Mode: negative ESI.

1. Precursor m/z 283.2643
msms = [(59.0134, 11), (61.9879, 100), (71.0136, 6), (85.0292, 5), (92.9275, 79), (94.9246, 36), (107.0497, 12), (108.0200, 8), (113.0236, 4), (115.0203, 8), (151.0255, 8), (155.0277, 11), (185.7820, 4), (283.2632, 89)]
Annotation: Ion formula probably C18H35O2-. Some main peaks are unassigned, so the spectrum may be mixed. Eluted at 6.4 min. Collision energy 35.

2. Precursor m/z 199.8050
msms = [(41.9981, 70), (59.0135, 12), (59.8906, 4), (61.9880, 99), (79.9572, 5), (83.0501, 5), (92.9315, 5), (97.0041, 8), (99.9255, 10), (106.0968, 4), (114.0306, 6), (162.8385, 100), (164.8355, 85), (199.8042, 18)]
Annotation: Likely inorganic or metal-containing ion. Estimated probability 0.80. Eluted at 6.4 min. Collision energy 35.

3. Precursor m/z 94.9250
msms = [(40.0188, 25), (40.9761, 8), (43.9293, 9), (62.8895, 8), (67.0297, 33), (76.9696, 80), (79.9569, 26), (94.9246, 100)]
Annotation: Likely inorganic or metal-containing ion. Estimated probability 0.80. Eluted at 6.4 min. Collision energy 35.

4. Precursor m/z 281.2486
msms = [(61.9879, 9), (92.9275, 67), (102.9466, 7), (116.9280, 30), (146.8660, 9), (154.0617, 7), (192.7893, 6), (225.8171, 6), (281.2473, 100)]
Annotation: Ion formula probably C18H33O2-. Eluted at 6.4 min. Collision energy 35.

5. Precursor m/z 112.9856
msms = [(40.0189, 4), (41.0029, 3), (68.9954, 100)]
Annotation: [M-H]- of C2HF3O2; a weak lead is Trifluoroacetic acid, O=C(O)C(F)(F)F or something close to it. Class: Carboxylic acids and derivatives. Estimated probability 0.52. Eluted at 6.4 min. Collision energy 35.
Structure candidates for C2HF3O2 [M-H]-, most likely first: Trifluoroacetic acid, O=C(O)C(F)(F)F 0.49 | something else 0.51
Annotated peaks: 68.9954 CF3-

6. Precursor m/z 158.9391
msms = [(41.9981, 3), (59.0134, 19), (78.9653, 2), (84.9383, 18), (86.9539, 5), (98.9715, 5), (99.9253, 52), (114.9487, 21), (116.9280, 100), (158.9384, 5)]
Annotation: Likely inorganic or metal-containing ion. Estimated probability 0.80. Eluted at 6.4 min. Collision energy 35.

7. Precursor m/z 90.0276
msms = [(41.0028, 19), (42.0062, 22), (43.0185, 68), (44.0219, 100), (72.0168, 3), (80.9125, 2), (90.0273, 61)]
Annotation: Ion formula C3H5O3-; adduct and structure open. What was isolated is the M+1 isotope of that ion. Eluted at 6.4 min. Collision energy 35.

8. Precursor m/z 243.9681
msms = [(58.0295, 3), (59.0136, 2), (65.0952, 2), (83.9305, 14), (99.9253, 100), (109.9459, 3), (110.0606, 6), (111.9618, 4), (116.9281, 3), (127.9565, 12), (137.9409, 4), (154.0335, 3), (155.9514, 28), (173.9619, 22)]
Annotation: Likely inorganic or metal-containing ion. Estimated probability 0.80. Eluted at 6.4 min. Collision energy 35.

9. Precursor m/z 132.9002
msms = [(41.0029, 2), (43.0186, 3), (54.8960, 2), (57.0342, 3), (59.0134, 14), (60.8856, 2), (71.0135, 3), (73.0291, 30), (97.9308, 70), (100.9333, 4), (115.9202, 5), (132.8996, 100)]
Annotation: No confident match or formula. Eluted at 6.4 min. Collision energy 35.

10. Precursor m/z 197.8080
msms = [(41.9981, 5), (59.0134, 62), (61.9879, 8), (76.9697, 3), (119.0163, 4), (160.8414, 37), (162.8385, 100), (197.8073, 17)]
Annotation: Likely inorganic or metal-containing ion. Estimated probability 0.80. Eluted at 6.4 min. Collision energy 35.

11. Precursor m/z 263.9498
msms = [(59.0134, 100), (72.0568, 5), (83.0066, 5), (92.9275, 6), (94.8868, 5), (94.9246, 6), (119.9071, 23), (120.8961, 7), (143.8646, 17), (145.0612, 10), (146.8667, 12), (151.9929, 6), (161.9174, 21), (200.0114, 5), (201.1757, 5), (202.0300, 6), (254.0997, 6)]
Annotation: Likely inorganic or metal-containing ion. A better scan would help confirm this. Estimated probability 0.78. Eluted at 6.4 min. Collision energy 35.

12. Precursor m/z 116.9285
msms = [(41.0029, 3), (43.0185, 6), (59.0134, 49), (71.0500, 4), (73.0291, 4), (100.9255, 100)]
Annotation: Unknown. Eluted at 6.4 min. Collision energy 35.

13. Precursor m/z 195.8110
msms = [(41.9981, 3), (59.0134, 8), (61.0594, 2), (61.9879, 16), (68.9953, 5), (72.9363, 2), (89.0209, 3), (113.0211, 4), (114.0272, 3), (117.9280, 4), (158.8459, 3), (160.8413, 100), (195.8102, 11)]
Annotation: Likely inorganic or metal-containing ion. A better scan would help confirm this. Estimated probability 0.67. Eluted at 6.4 min. Collision energy 35.

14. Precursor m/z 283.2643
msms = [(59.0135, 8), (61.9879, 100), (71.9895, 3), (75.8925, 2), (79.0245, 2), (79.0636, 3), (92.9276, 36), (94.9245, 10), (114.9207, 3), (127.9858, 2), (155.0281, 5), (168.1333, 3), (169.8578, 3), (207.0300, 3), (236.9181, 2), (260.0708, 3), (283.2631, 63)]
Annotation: Ion formula probably C18H35O2-. Some main peaks are unassigned, so the spectrum may be mixed. Eluted at 6.5 min. Collision energy 35.

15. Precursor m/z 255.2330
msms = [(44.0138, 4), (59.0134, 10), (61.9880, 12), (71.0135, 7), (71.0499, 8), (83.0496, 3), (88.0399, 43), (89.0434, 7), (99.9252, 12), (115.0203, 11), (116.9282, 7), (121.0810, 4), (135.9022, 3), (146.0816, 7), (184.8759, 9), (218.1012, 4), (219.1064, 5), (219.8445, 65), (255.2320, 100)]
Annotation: Ion formula probably C16H31O2-. Some main peaks are unassigned, so the spectrum may be mixed. Eluted at 6.5 min. Collision energy 35.

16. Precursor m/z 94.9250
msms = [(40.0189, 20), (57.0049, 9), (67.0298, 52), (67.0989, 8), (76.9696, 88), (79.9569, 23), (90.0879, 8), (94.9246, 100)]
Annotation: Likely inorganic or metal-containing ion. Estimated probability 0.80. Eluted at 6.5 min. Collision energy 35.

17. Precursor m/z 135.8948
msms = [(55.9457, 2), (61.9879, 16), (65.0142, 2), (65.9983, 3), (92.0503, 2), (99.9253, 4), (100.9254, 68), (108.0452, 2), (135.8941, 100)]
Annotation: Likely inorganic or metal-containing ion. Estimated probability 0.80. Eluted at 6.5 min. Collision energy 35.

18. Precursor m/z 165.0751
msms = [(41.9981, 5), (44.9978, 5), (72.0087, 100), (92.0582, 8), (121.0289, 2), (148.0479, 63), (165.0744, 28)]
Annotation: Likely Phenylalanine, NC(Cc1ccccc1)C(=O)O (C9H11NO2, [M-H]-). Class: Carboxylic acids and derivatives. What was isolated is the M+1 isotope of that ion. Estimated probability 0.74. Eluted at 6.5 min. Collision energy 35.

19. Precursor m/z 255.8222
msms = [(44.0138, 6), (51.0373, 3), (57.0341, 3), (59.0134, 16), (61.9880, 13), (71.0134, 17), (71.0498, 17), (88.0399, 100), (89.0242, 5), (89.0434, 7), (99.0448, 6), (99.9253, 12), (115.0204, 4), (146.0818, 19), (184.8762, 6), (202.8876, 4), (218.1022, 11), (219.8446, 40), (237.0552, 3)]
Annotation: Likely inorganic or metal-containing ion. A better scan would help confirm this. Estimated probability 0.78. The spectrum may be mixed. Eluted at 6.5 min. Collision energy 35.

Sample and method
Species: Homo sapiens
MS platform: Thermo Orbitrap Fusion Lumos Tribrid
Sample: treatment: CD19 CAR T cell therapy; clinical group: leukemia, short-term responder to CD19 CAR T therapy; time: day 28 after CAR T infusion; method: HILIC negative; material: bone marrow serum; outcome: Short term responders
Data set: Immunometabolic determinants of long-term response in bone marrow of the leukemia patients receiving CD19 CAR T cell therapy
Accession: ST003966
